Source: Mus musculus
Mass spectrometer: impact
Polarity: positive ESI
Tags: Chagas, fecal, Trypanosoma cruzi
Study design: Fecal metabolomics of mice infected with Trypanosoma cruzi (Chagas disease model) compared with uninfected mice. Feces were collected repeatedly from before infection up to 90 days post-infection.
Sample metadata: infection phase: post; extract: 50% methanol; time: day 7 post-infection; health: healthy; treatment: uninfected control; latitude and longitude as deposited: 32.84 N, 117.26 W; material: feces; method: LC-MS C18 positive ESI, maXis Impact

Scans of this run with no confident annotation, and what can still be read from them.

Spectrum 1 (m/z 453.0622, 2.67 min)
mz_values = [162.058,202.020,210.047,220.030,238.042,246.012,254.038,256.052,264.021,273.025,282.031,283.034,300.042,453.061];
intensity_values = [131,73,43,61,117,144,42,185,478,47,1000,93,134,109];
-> Formula candidates: C18H17N2O10S+ 0.24. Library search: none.

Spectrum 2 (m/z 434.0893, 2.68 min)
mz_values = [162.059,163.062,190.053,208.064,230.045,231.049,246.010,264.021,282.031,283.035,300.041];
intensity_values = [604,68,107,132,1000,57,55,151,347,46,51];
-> Formula candidates: C15H20N3O10S+ 0.33. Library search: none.

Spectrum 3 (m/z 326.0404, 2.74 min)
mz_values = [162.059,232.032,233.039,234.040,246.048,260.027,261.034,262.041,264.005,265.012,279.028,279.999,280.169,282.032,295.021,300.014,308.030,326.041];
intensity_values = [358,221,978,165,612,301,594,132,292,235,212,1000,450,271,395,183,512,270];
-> The ion is C11H12N5O3S2+.

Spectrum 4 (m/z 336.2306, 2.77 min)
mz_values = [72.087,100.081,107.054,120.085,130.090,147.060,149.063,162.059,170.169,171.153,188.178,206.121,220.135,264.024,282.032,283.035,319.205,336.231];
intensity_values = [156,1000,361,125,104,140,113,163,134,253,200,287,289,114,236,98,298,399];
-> The ion is C18H30N3O3+. This scan alone may not settle the call. Some main peaks are unassigned, so the spectrum may be mixed.

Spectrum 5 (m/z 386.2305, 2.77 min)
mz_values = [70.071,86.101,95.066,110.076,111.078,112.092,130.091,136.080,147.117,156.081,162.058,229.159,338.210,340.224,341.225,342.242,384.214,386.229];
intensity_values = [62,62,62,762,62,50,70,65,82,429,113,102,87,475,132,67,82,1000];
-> Best ion formula, uncertain: C18H32N3O6+. This scan alone may not settle the call. Confidence 0.72.
Peaks:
  386.229 C18H32N3O6+ precursor
  342.242 C17H32N3O4+ (loss of CO2)
  340.224 C17H30N3O4+ (loss of CH2O2)
  338.210 C17H28N3O4+ (loss of CH4O2)
  229.159 C16H21O+
  156.081 C11H10N+
  147.117 C11H15+

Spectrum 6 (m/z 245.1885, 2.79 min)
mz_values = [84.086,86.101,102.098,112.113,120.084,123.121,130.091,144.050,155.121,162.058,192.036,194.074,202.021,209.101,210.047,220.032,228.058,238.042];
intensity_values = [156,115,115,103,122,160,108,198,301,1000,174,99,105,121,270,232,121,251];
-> Best ion formula, uncertain: C12H25N2O3+. This scan alone may not settle the call. Some main peaks are unassigned, so the spectrum may be mixed.

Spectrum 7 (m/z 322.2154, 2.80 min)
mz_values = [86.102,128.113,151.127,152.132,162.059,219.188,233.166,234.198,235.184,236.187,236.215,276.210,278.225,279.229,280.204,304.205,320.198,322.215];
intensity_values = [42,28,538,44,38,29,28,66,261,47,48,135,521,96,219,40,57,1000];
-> Mass differences fit C2H2O to 280.204, CO2 to 278.225, CH2O2 to 276.210. No confident formula. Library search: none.

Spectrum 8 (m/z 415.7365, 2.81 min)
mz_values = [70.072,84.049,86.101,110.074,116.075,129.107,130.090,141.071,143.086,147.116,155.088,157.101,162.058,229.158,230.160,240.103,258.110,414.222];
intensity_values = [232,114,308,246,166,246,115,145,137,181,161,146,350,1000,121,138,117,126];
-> No confident formula. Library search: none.

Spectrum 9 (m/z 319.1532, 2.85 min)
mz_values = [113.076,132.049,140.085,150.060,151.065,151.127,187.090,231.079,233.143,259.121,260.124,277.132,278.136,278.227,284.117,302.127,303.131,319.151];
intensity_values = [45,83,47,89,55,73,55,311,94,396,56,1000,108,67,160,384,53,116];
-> Best ion formula, uncertain: C14H19N6O3+. This scan alone may not settle the call. Confidence 0.72.
Peaks:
  319.151 C14H19N6O3+ precursor
  302.127 C14H16N5O3+ (loss of NH3)
  284.117 C14H14N5O2+ (loss of H2O + NH3)
  277.132 C13H17N4O3+ (loss of CH2N2)
  259.121 C13H15N4O2+ (loss of CH4N2O)
  231.079 C12H11N2O3+ (loss of C2H8N4)

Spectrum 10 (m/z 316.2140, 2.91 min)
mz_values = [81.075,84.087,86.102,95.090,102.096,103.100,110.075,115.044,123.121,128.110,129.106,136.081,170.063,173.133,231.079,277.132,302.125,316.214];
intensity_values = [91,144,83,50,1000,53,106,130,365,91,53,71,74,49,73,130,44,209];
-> Best ion formula, uncertain: C16H30NO5+. This scan alone may not settle the call. Some main peaks are unassigned, so the spectrum may be mixed.

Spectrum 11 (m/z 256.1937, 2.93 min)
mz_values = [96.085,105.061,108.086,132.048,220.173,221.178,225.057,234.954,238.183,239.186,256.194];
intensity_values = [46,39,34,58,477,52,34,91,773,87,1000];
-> Ion C14H26NO3+, likely [M+H]+ of C14H25NO3; structure open. This scan alone may not settle the call. Confidence 0.84.
Peaks:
  256.194 C14H26NO3+ precursor
  238.183 C14H24NO2+ (loss of H2O)
  220.173 C14H22NO+ (loss of 2 H2O)

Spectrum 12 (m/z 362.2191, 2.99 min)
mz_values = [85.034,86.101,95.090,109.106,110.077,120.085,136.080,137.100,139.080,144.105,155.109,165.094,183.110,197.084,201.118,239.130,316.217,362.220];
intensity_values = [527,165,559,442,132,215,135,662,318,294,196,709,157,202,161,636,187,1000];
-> Best ion formula, uncertain: C17H32NO7+. Some main peaks are unassigned, so the spectrum may be mixed.

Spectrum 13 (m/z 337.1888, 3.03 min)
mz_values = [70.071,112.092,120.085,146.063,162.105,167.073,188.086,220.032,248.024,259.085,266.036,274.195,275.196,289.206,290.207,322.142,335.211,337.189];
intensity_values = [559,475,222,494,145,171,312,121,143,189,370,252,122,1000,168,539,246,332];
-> Likely calcium adduct ion: CaC18H33OS+. Confidence 0.52.

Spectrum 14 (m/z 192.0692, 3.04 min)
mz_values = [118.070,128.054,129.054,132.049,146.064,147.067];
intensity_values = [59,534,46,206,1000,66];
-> [M+H]+ of C7H13NO3S; best candidate, uncertain: N-acetyl-dl-methionine, CSCCC(NC(C)=O)C(=O)O. Confidence 0.52.
Peaks:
  146.064 C6H12NOS+ (loss of CH2O2)
  132.049 C5H10NOS+ (loss of C2H4O2)
  128.054 C6H10NS+ (loss of CH2O2 + H2O)
  118.070 C5H12NS+ (loss of C2H2O3)
Candidates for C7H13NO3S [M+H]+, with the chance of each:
  52% N-acetyl-dl-methionine, CSCCC(NC(C)=O)C(=O)O
  5% CC(=O)CNC(CCS)C(=O)O
  43% not listed

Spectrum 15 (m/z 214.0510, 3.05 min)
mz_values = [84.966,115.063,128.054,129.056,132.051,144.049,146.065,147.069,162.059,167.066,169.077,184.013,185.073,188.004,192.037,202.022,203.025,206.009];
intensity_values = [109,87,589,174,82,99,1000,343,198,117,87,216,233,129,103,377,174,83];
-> The ion is C7H13NNaO3S+. Another ion of the same compound would help confirm this.
